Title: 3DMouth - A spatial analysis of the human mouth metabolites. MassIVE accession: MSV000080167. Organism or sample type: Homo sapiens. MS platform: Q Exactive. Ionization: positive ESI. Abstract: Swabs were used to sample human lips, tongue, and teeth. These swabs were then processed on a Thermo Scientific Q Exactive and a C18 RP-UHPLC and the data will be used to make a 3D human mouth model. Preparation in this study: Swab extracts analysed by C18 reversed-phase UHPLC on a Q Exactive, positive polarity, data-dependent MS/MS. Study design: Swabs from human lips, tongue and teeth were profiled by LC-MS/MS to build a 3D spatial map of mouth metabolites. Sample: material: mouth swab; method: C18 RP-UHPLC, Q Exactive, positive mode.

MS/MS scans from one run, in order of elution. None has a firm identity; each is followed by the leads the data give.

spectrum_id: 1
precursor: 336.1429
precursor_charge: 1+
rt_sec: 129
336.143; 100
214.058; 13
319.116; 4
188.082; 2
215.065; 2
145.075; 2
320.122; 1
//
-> Likely formula C16H19N5O2 ([M+Na]+, ion C16H19N5NaO2+). (p = 0.82).
Assigned peaks: 336.143 precursor | 319.116 C16H16N4NaO2+ (NH3 lost) | 214.058 C9H9N3NaO2+ (C7H10N2 lost) | 188.082 C10H10N3O+ (C6H9N2NaO lost)

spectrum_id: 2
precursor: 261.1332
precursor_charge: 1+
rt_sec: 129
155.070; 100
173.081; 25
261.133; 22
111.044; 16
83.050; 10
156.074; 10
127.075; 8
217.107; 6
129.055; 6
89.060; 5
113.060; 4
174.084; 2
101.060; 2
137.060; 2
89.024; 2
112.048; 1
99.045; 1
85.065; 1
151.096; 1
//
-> Probably not a sample metabolite as such: magnesium adduct ion, MgC12H19N3O2+. (p = 0.65)

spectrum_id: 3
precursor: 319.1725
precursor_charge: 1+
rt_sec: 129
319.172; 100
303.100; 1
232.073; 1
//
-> The ion is C13H28NaO7+. Another ion of the same compound would help confirm this.

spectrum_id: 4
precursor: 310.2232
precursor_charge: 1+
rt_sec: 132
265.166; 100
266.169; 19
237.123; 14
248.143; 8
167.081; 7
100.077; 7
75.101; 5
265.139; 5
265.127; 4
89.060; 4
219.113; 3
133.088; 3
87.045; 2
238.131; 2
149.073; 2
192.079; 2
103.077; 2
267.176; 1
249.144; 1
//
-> Precursor loses C2H7N to 265.166. Ranked ion formulas (unconfirmed): C14H32NO6+, score 0.40.

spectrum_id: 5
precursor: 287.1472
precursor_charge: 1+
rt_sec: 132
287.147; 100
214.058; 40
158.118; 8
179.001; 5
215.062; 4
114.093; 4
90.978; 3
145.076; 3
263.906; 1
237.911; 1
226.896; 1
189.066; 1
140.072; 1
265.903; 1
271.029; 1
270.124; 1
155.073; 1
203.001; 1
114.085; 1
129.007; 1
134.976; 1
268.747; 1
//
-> Best ion formula, uncertain: C13H20N4NaO2+. Another ion of the same compound would help confirm this. (p = 0.74).
Assigned peaks: 287.147 precursor | 214.058 C9H9N3NaO2+ (C4H11N lost) | 158.118 C8H16NO2+ (C5H4N3Na lost) | 114.093 C6H12NO+ (C7H8N3NaO lost) | 90.978 C3NaO2+ (C10H20N4 lost)

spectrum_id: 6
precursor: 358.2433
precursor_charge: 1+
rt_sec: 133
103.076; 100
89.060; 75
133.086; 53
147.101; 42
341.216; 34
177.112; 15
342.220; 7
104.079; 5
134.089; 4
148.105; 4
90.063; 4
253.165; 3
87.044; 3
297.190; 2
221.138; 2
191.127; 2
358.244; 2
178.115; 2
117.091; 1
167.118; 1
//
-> [M+NH4]+ of C15H32O8, probably COCCOCCOCCOCCOCCOCCOCCO. Likely class: Organooxygen compounds. (p = 0.76).
Structure candidates for C15H32O8 [M+NH4]+, most likely first: COCCOCCOCCOCCOCCOCCOCCO 0.76 | none of these 0.24
Assigned peaks: 358.244 precursor | 341.216 C15H33O8+ (NH3 lost) | 177.112 C8H17O4+ (C7H19NO4 lost) | 147.101 C7H15O3+ | 103.076 C5H11O2+ | 89.060 C4H9O2+

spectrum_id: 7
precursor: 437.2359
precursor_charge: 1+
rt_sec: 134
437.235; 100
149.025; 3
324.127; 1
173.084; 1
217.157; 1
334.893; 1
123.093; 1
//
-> Tentatively Nonaethylene glycol, OCCOCCOCCOCCOCCOCCOCCOCCOCCO (C18H38O10, [M+Na]+). Another ion of the same compound would help confirm this. (p = 0.68).
Assigned peaks: 437.235 precursor | 149.025 C8H5O3+

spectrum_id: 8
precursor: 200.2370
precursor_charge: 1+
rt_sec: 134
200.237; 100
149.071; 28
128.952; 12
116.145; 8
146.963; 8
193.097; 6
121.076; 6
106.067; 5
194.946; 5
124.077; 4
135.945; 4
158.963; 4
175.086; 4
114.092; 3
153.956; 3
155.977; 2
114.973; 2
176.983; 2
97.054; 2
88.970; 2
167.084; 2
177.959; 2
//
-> Best ion formula, uncertain: C13H30N+. This scan alone may not settle the call.

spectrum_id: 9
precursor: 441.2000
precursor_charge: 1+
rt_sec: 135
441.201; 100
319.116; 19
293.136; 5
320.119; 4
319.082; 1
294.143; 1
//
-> Tentatively Cc1ccc(NC(=O)NC(C)c2ccccn2)cc1NC(=O)NC(C)c1ccccn1 or a related isomer (C23H26N6O2, [M+Na]+). Likely class: Benzene and substituted derivatives. Another ion of the same compound would help confirm this. (p = 0.50).
Assigned peaks: 441.201 precursor | 319.116 C16H16N4NaO2+ (C7H10N2 lost) | 293.136 C15H18N4NaO+ (C8H8N2O lost)

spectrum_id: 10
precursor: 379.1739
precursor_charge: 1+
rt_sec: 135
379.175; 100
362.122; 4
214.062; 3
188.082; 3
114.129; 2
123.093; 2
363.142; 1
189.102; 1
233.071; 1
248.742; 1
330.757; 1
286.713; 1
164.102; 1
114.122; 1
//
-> The ion is C15H32KO8+. Another ion of the same compound would help confirm this.

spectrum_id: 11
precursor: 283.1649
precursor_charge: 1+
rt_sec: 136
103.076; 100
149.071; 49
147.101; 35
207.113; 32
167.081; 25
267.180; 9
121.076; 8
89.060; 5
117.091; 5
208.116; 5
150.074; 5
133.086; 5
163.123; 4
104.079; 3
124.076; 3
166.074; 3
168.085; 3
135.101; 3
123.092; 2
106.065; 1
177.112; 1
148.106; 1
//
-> Best ion formula, uncertain: C14H23N2O4+. Likely class: Benzene and substituted derivatives. (p = 0.81).
Assigned peaks: 207.113 C11H15N2O2+ (C3H8O2 lost) | 167.081 C8H11N2O2+ (C6H12O2 lost) | 149.071 C8H9N2O+ (C6H14O3 lost) | 147.101 C7H15O3+ (C7H8N2O lost) | 121.076 C7H9N2+ (C7H14O4 lost) | 117.091 C6H13O2+ (C8H10N2O2 lost) | 103.076 C5H11O2+ (C9H12N2O2 lost)

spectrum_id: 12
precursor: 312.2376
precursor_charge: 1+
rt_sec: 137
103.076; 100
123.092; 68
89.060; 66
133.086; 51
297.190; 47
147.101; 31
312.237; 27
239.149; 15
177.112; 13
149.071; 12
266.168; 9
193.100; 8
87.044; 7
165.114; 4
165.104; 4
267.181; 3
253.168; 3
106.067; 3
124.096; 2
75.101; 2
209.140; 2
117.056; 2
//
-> Best ion formula, uncertain: C14H34NO6+. The call may need more than this one scan. (p = 0.67).
Assigned peaks: 312.237 precursor | 239.149 C10H23O6+ (C4H11N lost) | 165.114 C7H17O4+ (C7H17NO2 lost) | 147.101 C7H15O3+ (C7H19NO3 lost) | 103.076 C5H11O2+ | 89.060 C4H9O2+ | 87.044 C4H7O2+

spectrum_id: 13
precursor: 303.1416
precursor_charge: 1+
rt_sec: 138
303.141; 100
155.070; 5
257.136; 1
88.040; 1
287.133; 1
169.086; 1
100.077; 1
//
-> Likely formula C12H24O7 ([M+Na]+, ion C12H24NaO7+). Another ion of the same compound would help confirm this. (p = 0.83).
Assigned peaks: 303.141 precursor | 257.136 C11H22NaO5+ (CH2O2 lost)

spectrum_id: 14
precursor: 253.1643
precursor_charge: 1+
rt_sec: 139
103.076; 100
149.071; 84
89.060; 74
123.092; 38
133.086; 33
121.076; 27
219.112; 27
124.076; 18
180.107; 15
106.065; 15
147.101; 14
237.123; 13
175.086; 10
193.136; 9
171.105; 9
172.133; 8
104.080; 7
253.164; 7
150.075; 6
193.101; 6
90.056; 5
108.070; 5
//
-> Likely formula C11H24O6 ([M+H]+, ion C11H25O6+). Much of the strong signal is not assigned to this ion.

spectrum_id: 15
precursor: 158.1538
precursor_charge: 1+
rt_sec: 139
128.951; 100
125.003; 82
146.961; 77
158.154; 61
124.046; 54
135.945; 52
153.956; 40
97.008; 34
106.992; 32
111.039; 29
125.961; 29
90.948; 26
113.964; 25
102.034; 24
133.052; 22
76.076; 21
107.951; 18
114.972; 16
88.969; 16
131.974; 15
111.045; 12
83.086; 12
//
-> Likely formula C9H19NO ([M+H]+, ion C9H20NO+). Much of the strong signal is not assigned to this ion.
